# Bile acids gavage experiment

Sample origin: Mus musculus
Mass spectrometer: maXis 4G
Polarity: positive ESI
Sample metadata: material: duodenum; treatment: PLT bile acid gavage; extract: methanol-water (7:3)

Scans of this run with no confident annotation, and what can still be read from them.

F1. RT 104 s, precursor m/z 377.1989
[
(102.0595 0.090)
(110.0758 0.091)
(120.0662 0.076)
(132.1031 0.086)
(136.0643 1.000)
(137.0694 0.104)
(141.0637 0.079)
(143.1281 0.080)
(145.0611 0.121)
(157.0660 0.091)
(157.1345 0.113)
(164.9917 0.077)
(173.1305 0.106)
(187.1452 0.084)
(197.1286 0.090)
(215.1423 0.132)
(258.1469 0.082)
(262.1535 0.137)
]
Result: Low-mass fragments fit 157.1345 C8H17N2O+, 143.1281 C6H15N4+, 132.1031 C6H14NO2+, 120.0662 C4H10NO3+.

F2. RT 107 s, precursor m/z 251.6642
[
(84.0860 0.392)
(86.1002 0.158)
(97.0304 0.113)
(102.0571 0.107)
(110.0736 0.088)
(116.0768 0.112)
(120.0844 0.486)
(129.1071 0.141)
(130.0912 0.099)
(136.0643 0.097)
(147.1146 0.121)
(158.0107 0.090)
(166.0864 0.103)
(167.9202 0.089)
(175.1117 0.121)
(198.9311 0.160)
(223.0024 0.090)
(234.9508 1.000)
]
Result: Unassigned.

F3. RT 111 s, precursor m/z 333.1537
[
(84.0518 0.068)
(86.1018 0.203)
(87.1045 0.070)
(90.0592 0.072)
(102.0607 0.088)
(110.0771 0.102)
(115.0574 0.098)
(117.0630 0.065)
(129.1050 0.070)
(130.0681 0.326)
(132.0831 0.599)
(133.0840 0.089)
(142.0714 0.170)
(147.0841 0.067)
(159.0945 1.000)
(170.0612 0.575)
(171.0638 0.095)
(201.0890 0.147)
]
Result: Ion formula probably C16H21N4O4+. This spectrum alone may not be enough to confirm it. Much of the strong signal is not assigned to this ion.

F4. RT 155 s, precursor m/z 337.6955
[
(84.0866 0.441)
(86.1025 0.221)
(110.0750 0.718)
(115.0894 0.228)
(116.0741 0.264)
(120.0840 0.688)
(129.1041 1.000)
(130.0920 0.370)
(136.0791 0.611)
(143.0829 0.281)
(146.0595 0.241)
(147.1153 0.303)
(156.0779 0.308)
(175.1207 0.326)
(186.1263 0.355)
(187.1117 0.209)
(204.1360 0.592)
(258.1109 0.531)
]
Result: Unassigned.

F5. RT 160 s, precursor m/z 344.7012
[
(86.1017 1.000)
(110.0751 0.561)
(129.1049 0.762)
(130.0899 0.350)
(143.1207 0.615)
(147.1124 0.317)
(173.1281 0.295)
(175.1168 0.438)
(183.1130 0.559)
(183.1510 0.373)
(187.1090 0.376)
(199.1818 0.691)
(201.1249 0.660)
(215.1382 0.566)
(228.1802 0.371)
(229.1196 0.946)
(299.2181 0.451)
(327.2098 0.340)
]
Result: No annotation.

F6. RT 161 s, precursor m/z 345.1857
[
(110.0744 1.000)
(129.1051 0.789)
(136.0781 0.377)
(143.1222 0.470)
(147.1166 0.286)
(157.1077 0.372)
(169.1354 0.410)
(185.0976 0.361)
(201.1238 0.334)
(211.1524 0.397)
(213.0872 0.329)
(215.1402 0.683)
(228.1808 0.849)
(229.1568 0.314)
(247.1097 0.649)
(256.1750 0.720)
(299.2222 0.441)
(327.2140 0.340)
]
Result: No annotation.

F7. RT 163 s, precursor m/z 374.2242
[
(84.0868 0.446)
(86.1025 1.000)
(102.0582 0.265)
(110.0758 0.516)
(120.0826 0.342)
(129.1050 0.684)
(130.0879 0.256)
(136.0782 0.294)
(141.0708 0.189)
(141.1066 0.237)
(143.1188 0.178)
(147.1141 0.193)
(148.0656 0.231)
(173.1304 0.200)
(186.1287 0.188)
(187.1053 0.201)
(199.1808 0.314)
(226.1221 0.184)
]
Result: Low-mass fragments fit 143.1188 C7H15N2O+, 141.0708 C11H9+.

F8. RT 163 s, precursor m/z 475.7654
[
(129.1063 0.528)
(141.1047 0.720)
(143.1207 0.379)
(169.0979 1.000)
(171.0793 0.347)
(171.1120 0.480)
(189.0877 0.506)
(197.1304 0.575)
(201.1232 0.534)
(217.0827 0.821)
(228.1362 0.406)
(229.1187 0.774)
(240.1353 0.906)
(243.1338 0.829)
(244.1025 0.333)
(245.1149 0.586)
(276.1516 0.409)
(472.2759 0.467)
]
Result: Unknown.

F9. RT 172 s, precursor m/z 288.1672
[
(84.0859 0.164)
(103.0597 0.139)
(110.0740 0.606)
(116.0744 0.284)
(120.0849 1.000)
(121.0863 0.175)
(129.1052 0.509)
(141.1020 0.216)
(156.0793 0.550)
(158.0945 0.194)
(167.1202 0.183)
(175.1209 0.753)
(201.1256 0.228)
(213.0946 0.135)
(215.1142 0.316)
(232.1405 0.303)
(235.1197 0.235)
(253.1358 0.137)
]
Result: Not annotated.

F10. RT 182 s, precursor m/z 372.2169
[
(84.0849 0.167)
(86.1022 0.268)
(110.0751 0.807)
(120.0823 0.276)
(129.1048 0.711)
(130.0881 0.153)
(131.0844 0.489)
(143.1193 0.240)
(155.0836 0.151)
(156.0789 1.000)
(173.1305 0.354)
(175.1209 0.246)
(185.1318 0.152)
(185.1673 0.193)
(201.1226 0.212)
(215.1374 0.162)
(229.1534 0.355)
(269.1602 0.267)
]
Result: Low-mass fragments fit 143.1193 C7H15N2O+, 120.0823 C8H10N+.

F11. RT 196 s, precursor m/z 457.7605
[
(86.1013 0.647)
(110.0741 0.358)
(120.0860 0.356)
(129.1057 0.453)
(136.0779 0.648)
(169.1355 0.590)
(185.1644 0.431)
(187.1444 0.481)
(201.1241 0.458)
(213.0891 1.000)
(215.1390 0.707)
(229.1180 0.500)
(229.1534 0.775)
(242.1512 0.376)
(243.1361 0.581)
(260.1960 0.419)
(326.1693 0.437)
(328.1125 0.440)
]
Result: Not annotated.

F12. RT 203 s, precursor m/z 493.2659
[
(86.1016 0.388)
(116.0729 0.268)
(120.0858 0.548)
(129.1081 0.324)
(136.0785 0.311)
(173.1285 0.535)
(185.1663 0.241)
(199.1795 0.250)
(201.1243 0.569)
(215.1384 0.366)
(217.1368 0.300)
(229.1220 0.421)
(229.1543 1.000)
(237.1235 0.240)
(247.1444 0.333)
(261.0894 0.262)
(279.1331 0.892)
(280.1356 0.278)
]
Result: Candidate ion formulas, none certain: C29H37N2O5+ (score 0.09, explains 71%).

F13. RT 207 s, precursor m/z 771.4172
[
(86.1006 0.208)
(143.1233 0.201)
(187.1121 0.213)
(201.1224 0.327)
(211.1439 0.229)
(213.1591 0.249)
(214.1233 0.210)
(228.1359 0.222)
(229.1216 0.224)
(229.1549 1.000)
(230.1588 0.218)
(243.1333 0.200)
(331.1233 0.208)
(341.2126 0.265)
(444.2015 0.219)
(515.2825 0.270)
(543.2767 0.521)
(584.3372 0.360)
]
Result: No confident match or formula.

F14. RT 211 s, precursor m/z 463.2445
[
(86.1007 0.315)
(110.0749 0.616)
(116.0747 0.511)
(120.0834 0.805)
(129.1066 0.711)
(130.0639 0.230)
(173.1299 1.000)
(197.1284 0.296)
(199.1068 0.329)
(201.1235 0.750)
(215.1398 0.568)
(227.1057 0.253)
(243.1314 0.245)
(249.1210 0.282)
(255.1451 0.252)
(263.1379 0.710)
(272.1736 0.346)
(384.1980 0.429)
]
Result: No confident match or formula.

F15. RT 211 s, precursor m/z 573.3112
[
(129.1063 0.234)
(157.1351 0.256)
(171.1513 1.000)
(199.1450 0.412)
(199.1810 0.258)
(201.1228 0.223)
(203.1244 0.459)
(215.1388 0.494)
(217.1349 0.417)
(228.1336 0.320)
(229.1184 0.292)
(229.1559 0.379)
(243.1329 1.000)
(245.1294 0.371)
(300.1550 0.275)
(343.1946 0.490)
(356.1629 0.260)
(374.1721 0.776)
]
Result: Low-mass fragments fit 157.1351 C8H17N2O+.
